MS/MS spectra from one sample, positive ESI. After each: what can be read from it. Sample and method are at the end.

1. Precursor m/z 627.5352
Mz:57.0699; height:94; id:C4H9+ | Mz:67.0540; height:53; id:C5H7+ | Mz:69.0701; height:41; id:C5H9+ | Mz:71.0858; height:75; id:C5H11+ | Mz:81.0701; height:80; id:C6H9+ | Mz:85.1012; height:70; id:C6H13+ | Mz:91.0543; height:48; id:C7H7+ | Mz:95.0852; height:70; id:C7H11+ | Mz:105.0695; height:45; id:C8H9+ | Mz:203.1794; height:105; id:C15H23+ | Mz:269.2263; height:40; id:C20H29+ | Mz:341.3047; height:533; id:C21H41O3+ | Mz:342.3076; height:40 | Mz:627.5337; height:999; id:C41H71O4+ (precursor)
Best ion formula, uncertain: C41H71O4+.

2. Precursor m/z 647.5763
Mz:81.0697; height:123; id:C6H9+ | Mz:95.0857; height:75; id:C7H11+ | Mz:107.0854; height:32; id:C8H11+ | Mz:109.1010; height:42; id:C8H13+ | Mz:123.1172; height:29; id:C9H15+ | Mz:137.1315; height:47; id:C10H17+ | Mz:149.1326; height:29; id:C11H17+ | Mz:161.1315; height:23; id:C12H17+ | Mz:279.2318; height:294; id:C18H31O2+ | Mz:359.2939; height:102; id:C24H39O2+ | Mz:369.3517; height:90; id:C27H45+ | Mz:371.2929; height:70 | Mz:385.3097; height:27; id:C26H41O2+ | Mz:647.5757; height:999; id:C45H75O2+ (precursor)
Best ion formula, uncertain: C45H75O2+. Likely class: Steroids and steroid derivatives.

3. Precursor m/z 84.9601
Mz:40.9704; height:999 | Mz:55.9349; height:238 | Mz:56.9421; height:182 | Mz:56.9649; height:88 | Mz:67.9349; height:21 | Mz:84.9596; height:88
Reads as inorganic or metal-containing ion.

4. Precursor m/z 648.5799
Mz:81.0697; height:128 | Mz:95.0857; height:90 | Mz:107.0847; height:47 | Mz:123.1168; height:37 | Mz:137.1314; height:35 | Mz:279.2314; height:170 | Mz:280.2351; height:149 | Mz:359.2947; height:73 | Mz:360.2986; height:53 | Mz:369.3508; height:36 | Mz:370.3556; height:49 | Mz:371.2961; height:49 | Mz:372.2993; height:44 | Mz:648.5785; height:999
Small ions: 123.1168 C9H15+, 95.0857 C7H11+, 81.0697 C6H9+. Formula: undetermined. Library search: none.

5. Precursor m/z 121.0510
Mz:52.0185; height:59; id:C3H2N+ | Mz:67.0294; height:132; id:C3H3N2+ | Mz:77.0380; height:14 | Mz:94.0397; height:621; id:C4H4N3+ | Mz:121.0506; height:999; id:C5H5N4+ (precursor)
Likely Purine, c1ncc2nc[nH]c2n1 (C5H4N4, [M+H]+).
Candidates for C5H4N4 [M+H]+, with the chance of each: 0.86 Purine, c1ncc2nc[nH]c2n1; 0.14 something else

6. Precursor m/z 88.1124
Mz:41.0390; height:585; id:C3H5+ | Mz:43.0547; height:570; id:C3H7+ | Mz:44.0497; height:142; id:C2H6N+ | Mz:46.0656; height:999; id:C2H8N+ | Mz:55.9359; height:46 | Mz:55.9560; height:37 | Mz:58.0648; height:62; id:C3H8N+ | Mz:60.0802; height:45; id:C3H10N+ | Mz:70.9427; height:46 | Mz:72.9369; height:51 | Mz:77.9415; height:32 | Mz:88.1116; height:108; id:C5H14N+ (precursor)
Likely formula C5H13N ([M+H]+, ion C5H14N+). Likely class: Organonitrogen compounds.
Candidates for C5H13N [M+H]+, with the chance of each: 0.16 N-ethylpropan-1-amine, CCCNCC; 0.08 N,N-dimethylpropan-1-amine, CCCN(C)C; 0.04 N-ethylpropan-2-amine, CCNC(C)C; 0.03 methanidyl-methyl-propan-2-ylazanium, [CH2-][NH+](C)C(C)C; 0.69 something else

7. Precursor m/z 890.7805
Mz:243.2103; height:155; id:C18H27+ | Mz:261.2213; height:695; id:C18H29O+ | Mz:313.2722; height:52 | Mz:317.2468; height:54; id:C21H33O2+ | Mz:573.4870; height:482; id:C37H65O4+ | Mz:574.4901; height:68 | Mz:575.5008; height:58 | Mz:577.5176; height:619; id:C37H69O4+ | Mz:578.5211; height:68 | Mz:599.5029; height:672 | Mz:600.5046; height:110 | Mz:837.7299; height:133 | Mz:855.7422; height:999; id:C55H99O6+ | Mz:856.7438; height:230
Likely formula C55H100O7 ([M+NH4]+, ion C55H104NO7+).

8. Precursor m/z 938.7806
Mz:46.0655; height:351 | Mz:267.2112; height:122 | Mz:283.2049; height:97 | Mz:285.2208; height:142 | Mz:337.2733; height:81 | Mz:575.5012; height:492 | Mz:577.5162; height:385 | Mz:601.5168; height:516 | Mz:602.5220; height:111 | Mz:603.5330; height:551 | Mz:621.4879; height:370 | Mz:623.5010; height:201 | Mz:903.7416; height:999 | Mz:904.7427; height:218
Mass differences fit H2O + NH3 to 903.7416. Small ions: 46.0655 C2H8N+. Formula: undetermined. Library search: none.

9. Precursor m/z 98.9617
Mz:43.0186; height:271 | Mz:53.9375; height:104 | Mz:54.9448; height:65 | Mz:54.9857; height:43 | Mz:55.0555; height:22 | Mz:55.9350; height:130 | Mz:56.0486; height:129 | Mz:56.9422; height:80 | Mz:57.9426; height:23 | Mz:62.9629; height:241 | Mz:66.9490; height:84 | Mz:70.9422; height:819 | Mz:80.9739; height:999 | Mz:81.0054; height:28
Reads as inorganic or metal-containing ion.

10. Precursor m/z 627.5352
Mz:57.0701; height:91; id:C4H9+ | Mz:67.0548; height:41; id:C5H7+ | Mz:69.0696; height:36; id:C5H9+ | Mz:71.0861; height:76; id:C5H11+ | Mz:81.0699; height:58; id:C6H9+ | Mz:85.1012; height:48; id:C6H13+ | Mz:95.0857; height:87; id:C7H11+ | Mz:109.1012; height:52; id:C8H13+ | Mz:119.0858; height:40; id:C9H11+ | Mz:133.1010; height:47; id:C10H13+ | Mz:203.1788; height:70; id:C15H23+ | Mz:341.3047; height:544; id:C21H41O3+ | Mz:342.3075; height:48 | Mz:627.5339; height:999; id:C41H71O4+ (precursor)
Best ion formula, uncertain: C41H71O4+. Likely class: Glycerolipids.

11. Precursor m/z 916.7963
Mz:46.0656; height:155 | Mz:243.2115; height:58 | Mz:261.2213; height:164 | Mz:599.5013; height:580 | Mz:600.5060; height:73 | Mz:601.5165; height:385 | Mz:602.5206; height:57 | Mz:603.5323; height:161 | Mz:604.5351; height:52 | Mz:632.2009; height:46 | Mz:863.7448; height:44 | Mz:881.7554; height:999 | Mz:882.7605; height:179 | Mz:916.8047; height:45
The ion is C57H106NO7+.

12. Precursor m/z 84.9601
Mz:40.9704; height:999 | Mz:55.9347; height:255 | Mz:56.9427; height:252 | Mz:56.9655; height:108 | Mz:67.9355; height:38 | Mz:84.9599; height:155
Reads as inorganic or metal-containing ion.

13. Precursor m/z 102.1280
Mz:41.0389; height:71; id:C3H5+ | Mz:44.0496; height:46; id:C2H6N+ | Mz:46.0289; height:46 | Mz:46.0658; height:500; id:C2H8N+ | Mz:57.0704; height:79; id:C4H9+ | Mz:57.9349; height:62 | Mz:58.0655; height:999; id:C3H8N+ | Mz:69.9419; height:43 | Mz:72.0803; height:89; id:C4H10N+ | Mz:72.9368; height:45 | Mz:73.9376; height:90 | Mz:74.0603; height:29 | Mz:74.0966; height:486; id:C4H12N+ | Mz:102.1277; height:347; id:C6H16N+ (precursor)
Likely Triethylamine, CCN(CC)CC (C6H15N, [M+H]+). Likely class: Organonitrogen compounds.
Candidates for C6H15N [M+H]+, with the chance of each: 0.80 Triethylamine, CCN(CC)CC; 0.20 something else

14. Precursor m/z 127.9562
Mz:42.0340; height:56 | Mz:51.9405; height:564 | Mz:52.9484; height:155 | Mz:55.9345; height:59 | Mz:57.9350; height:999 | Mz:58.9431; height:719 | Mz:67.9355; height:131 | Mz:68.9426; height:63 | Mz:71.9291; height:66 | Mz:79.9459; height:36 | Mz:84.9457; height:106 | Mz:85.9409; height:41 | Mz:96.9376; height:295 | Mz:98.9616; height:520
Reads as inorganic or metal-containing ion.

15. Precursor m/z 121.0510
Mz:43.0292; height:17 | Mz:52.0185; height:62; id:C3H2N+ | Mz:67.0291; height:128; id:C3H3N2+ | Mz:94.0399; height:624; id:C4H4N3+ | Mz:121.0506; height:999; id:C5H5N4+ (precursor)
Likely Purine, c1ncc2nc[nH]c2n1 (C5H4N4, [M+H]+).
Candidates for C5H4N4 [M+H]+, with the chance of each: 0.86 Purine, c1ncc2nc[nH]c2n1; 0.14 something else

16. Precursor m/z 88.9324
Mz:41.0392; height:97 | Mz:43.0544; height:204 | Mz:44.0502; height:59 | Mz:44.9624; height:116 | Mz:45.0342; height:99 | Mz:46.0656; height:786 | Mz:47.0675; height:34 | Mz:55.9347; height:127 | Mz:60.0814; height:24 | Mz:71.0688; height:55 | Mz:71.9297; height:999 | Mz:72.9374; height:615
Likely iron adduct ion: FeHO2+.

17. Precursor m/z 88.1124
Mz:41.0391; height:394; id:C3H5+ | Mz:43.0547; height:318; id:C3H7+ | Mz:44.0503; height:133; id:C2H6N+ | Mz:46.0658; height:999; id:C2H8N+ | Mz:55.9347; height:126 | Mz:55.9574; height:41 | Mz:59.9303; height:69 | Mz:60.0807; height:124; id:C3H10N+ | Mz:70.9426; height:64 | Mz:88.1115; height:124; id:C5H14N+ (precursor)
Likely formula C5H13N ([M+H]+, ion C5H14N+). Likely class: Organonitrogen compounds.
Candidates for C5H13N [M+H]+, with the chance of each: 0.16 N-ethylpropan-1-amine, CCCNCC; 0.08 N,N-dimethylpropan-1-amine, CCCN(C)C; 0.04 N-ethylpropan-2-amine, CCNC(C)C; 0.03 methanidyl-methyl-propan-2-ylazanium, [CH2-][NH+](C)C(C)C; 0.69 something else

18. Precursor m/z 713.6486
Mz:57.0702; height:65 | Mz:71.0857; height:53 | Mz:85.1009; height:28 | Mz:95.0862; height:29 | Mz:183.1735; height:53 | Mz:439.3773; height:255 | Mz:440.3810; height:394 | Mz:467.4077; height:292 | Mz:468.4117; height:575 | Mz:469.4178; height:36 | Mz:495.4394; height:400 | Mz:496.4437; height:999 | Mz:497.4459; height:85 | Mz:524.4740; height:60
The ion is C43H86NO6+. The selected precursor is its M+1 isotope peak.

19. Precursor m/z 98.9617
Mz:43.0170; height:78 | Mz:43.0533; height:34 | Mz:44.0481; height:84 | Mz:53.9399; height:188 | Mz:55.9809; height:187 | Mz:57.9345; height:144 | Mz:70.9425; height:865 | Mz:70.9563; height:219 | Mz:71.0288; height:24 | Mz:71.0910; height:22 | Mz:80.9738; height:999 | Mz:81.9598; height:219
Reads as inorganic or metal-containing ion.

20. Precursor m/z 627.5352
Mz:57.0702; height:91; id:C4H9+ | Mz:67.0547; height:50; id:C5H7+ | Mz:69.0696; height:40; id:C5H9+ | Mz:71.0854; height:77; id:C5H11+ | Mz:81.0699; height:71; id:C6H9+ | Mz:85.1011; height:67; id:C6H13+ | Mz:95.0856; height:99; id:C7H11+ | Mz:109.1008; height:49; id:C8H13+ | Mz:133.0995; height:41 | Mz:203.1790; height:86; id:C15H23+ | Mz:269.2249; height:40 | Mz:341.3047; height:493; id:C21H41O3+ | Mz:342.3077; height:58 | Mz:627.5341; height:999; id:C41H71O4+ (precursor)
Best ion formula, uncertain: C41H71O4+.

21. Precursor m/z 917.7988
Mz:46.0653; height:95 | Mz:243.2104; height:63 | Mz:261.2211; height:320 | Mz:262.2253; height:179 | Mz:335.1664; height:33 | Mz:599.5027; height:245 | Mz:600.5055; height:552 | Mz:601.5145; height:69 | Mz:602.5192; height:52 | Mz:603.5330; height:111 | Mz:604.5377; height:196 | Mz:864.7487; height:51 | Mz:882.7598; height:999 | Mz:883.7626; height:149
Best ion formula, uncertain: C57H106NO7+. The selected precursor is its M+1 isotope peak.

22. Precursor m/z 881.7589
Mz:67.0542; height:11; id:C5H7+ | Mz:95.0850; height:11; id:C7H11+ | Mz:149.1331; height:9; id:C11H17+ | Mz:261.2199; height:26 | Mz:262.2205; height:8 | Mz:339.2881; height:8 | Mz:525.4622; height:8 | Mz:577.5162; height:11 | Mz:599.5024; height:101; id:C39H67O4+ | Mz:600.5052; height:9 | Mz:603.5329; height:20; id:C39H71O4+ | Mz:604.5355; height:58 | Mz:863.7474; height:16; id:C57H99O5+ | Mz:881.7576; height:999; id:C57H101O6+ (precursor)
Likely formula C57H100O6 ([M+H]+, ion C57H101O6+).

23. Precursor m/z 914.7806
Mz:46.0656; height:654 | Mz:259.2041; height:48 | Mz:277.2157; height:49; id:C18H29O2+ | Mz:285.2216; height:208; id:C20H29O+ | Mz:577.5176; height:999; id:C37H69O4+ | Mz:578.5215; height:108 | Mz:597.4849; height:95 | Mz:603.5327; height:40; id:C39H71O4+ | Mz:613.4859; height:41 | Mz:623.5002; height:151 | Mz:627.5327; height:50; id:C41H71O4+ | Mz:879.7414; height:308; id:C57H99O6+ | Mz:880.7449; height:60 | Mz:914.7783; height:214; id:C57H104NO7+ (precursor)
Best ion formula, uncertain: C57H104NO7+.

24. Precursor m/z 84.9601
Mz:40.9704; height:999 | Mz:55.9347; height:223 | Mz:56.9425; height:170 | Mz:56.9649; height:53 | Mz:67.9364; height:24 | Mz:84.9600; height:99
Reads as inorganic or metal-containing ion.

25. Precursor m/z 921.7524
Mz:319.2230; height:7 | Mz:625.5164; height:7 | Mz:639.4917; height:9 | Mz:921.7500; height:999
The ion is C57H102NaO7+. Another ion of the same compound would help confirm this.

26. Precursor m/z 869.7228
Mz:100.1115; height:142 | Mz:135.1171; height:54; id:C10H15+ | Mz:179.1425; height:329; id:C12H19O+ | Mz:277.2162; height:999; id:C18H29O2+ | Mz:351.2503; height:57 | Mz:575.5024; height:790; id:C37H67O4+ | Mz:576.5042; height:141 | Mz:587.4653; height:67; id:C37H63O5+ | Mz:589.4805; height:551; id:C37H65O5+ | Mz:590.4869; height:63 | Mz:613.4810; height:796; id:C39H65O5+ | Mz:614.4855; height:78 | Mz:615.4968; height:164; id:C39H67O5+ | Mz:869.7322; height:118; id:C55H97O7+ (precursor)
Best ion formula, uncertain: C55H97O7+.

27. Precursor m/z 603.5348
Mz:57.0704; height:96; id:C4H9+ | Mz:67.0545; height:49; id:C5H7+ | Mz:71.0861; height:35; id:C5H11+ | Mz:79.0536; height:26; id:C6H7+ | Mz:81.0700; height:70; id:C6H9+ | Mz:83.0860; height:62; id:C6H11+ | Mz:85.1013; height:25; id:C6H13+ | Mz:95.0855; height:110; id:C7H11+ | Mz:97.1005; height:46; id:C7H13+ | Mz:109.1013; height:97; id:C8H13+ | Mz:111.1152; height:34 | Mz:245.2232; height:31 | Mz:263.2368; height:38; id:C18H31O+ | Mz:603.5330; height:999; id:C39H71O4+ (precursor)
Likely formula C39H72O5 ([M+H-H2O]+, ion C39H71O4+). Likely class: Glycerolipids.

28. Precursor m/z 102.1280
Mz:41.0392; height:96; id:C3H5+ | Mz:44.0497; height:102; id:C2H6N+ | Mz:46.0293; height:28 | Mz:46.0654; height:397; id:C2H8N+ | Mz:56.9345; height:45 | Mz:57.0705; height:99; id:C4H9+ | Mz:57.9336; height:44 | Mz:58.0654; height:999; id:C3H8N+ | Mz:69.9417; height:37 | Mz:72.0810; height:132; id:C4H10N+ | Mz:73.9365; height:98 | Mz:74.0968; height:266; id:C4H12N+ | Mz:83.9281; height:27 | Mz:102.1280; height:511; id:C6H16N+ (precursor)
Likely Triethylamine, CCN(CC)CC (C6H15N, [M+H]+). Likely class: Organonitrogen compounds.
Candidates for C6H15N [M+H]+, with the chance of each: 0.80 Triethylamine, CCN(CC)CC; 0.20 something else

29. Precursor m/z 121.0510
Mz:43.0293; height:19 | Mz:52.0189; height:90; id:C3H2N+ | Mz:67.0296; height:220; id:C3H3N2+ | Mz:94.0399; height:584; id:C4H4N3+ | Mz:121.0508; height:999; id:C5H5N4+ (precursor)
Likely Purine, c1ncc2nc[nH]c2n1 (C5H4N4, [M+H]+).
Candidates for C5H4N4 [M+H]+, with the chance of each: 0.86 Purine, c1ncc2nc[nH]c2n1; 0.14 something else

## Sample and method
Organism: Homo sapiens
MS platform: 6545 Q-TOF LC/MS
Dose: 50 uL injection
Project: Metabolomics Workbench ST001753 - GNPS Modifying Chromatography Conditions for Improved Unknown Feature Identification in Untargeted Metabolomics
Tags: GNPS
